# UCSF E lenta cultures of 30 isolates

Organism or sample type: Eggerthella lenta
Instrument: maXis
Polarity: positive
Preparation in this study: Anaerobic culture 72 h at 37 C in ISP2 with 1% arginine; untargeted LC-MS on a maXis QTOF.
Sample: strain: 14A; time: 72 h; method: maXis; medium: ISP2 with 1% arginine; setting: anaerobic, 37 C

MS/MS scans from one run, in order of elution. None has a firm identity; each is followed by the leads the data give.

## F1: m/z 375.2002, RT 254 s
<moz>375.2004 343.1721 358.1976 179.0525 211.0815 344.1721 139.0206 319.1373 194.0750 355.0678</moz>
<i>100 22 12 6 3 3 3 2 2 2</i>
<ann>"precursor" "C21H27O2S+ loss of CH4O" "C22H30O2S+•" "C10H11OS+ loss of C12H20O2" "" "" "C7H7OS+" "C18H23O3S+ loss of C4H8" "" ""</ann>
Annotation?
C22H31O3S+; most likely C22H30O3S as [M+H]+. No structure assigned. Confidence 0.78.
Chance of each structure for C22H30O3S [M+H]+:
Cc1cc(O)c(C(C)(C)C)cc1S(=O)c1cc(C(C)(C)C)c(O)cc1C: 0.17
Cc1cc(S(=O)c2cc(C)c(O)c(C(C)(C)C)c2)cc(C(C)(C)C)c1O: 0.11
something else: 0.72

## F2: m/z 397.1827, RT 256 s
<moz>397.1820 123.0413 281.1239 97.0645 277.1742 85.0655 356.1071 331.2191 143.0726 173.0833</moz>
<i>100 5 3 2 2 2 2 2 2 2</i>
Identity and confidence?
Tentative composition C22H30NaO3S+. This ion alone may not settle the call.

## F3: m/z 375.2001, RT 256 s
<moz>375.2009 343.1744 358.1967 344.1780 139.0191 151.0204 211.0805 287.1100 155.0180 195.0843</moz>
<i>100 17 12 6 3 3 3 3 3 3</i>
<ann>"precursor" "C21H27O2S+ loss of CH4O" "C22H30O2S+•" "" "" "" "C11H15O2S+ loss of C11H16O" "C17H19O2S+ loss of C5H12O" "" "C11H15OS+ loss of C11H16O2"</ann>
Which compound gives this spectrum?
Tentative composition C22H31O3S+. Confidence 0.67.
Chance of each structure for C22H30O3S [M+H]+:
Cc1cc(S(=O)c2cc(C)c(O)c(C(C)(C)C)c2)cc(C(C)(C)C)c1O: 0.24
Cc1cc(O)c(C(C)(C)C)cc1S(=O)c1cc(C(C)(C)C)c(O)cc1C: 0.23
Cc1cc(O)cc(C(C)(C)C)c1S(=O)c1c(C)cc(O)cc1C(C)(C)C: 0.04
something else: 0.49

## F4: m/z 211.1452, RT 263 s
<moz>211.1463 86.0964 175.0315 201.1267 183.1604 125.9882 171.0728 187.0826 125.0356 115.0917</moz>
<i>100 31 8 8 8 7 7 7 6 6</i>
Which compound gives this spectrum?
Small ions: 86.0964 C5H12N+. Often a marker: 86.0964 (leucine or isoleucine immonium); isomers are possible. Tentative formulas, best first: C11H19N2O2+ (24% of fragment height). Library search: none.

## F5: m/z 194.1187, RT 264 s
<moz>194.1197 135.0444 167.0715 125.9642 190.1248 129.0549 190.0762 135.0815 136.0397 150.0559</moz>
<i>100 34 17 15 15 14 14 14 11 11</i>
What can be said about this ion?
Neutral losses: C3H9N to 135.0444. Small ions: 135.0815 C9H11O+. Formula: undetermined. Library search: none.

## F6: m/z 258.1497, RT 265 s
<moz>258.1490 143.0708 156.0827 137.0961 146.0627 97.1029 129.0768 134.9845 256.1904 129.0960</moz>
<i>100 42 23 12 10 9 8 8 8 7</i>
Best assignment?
Tentative composition C16H20NO2+.

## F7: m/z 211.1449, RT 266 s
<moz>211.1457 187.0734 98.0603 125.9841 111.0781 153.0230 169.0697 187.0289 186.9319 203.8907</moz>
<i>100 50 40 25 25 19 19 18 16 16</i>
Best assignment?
Tentative composition C11H19N2O2+. Some main peaks are unassigned, so the spectrum may be mixed.

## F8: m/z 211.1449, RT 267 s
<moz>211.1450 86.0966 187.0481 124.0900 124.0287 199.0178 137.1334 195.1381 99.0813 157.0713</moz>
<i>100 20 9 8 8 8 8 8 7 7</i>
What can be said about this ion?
C11H19N2O2+; most likely C11H18N2O2 as [M+H]+. No structure assigned.

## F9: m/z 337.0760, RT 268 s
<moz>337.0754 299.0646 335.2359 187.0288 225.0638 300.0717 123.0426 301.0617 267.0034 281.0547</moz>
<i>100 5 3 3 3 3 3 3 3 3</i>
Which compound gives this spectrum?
Formula: undetermined. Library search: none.

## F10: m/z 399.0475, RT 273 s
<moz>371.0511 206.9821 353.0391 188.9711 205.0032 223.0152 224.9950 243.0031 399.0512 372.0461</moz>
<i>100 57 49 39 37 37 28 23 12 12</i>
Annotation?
Neutral losses: CO to 371.0511, C6H8O6 to 223.0152. Formula: undetermined. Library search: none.

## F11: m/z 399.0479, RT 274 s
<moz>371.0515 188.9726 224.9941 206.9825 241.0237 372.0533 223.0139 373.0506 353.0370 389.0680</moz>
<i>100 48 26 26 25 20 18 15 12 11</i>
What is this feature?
Neutral losses: CO to 371.0515, C6H8O6 to 223.0139. Formula: undetermined. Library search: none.

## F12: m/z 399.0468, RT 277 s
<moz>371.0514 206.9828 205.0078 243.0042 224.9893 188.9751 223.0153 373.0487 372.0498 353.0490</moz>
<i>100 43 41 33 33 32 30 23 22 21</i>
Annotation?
Neutral losses: CO to 371.0514, C6H8O6 to 223.0153. Formula: undetermined. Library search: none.

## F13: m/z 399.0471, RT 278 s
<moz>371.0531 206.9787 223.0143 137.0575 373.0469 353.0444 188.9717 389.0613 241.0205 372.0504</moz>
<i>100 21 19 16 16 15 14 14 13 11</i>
<ann>"C18H15N2O3S2+ loss of CO" "C6H7O4S2+ loss of C13H8N2" "" "" "" "" "" "" "C13H7NO2S+•" ""</ann>
Identity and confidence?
Tentative composition C19H15N2O4S2+. Confidence 0.58.

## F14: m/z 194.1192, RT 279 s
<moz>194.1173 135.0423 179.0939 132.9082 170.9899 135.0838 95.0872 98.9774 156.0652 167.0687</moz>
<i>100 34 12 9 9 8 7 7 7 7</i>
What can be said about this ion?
Tentative composition C11H16NO2+. A better scan would help confirm this.

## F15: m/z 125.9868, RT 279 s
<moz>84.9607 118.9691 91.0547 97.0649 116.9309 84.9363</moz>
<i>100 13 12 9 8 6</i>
<ann>"CH3Cl2+ loss of C2H3N" "" "" "" "" ""</ann>
What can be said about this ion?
Tentative composition C3H6Cl2N+. A better scan would help confirm this. Confidence 0.85.
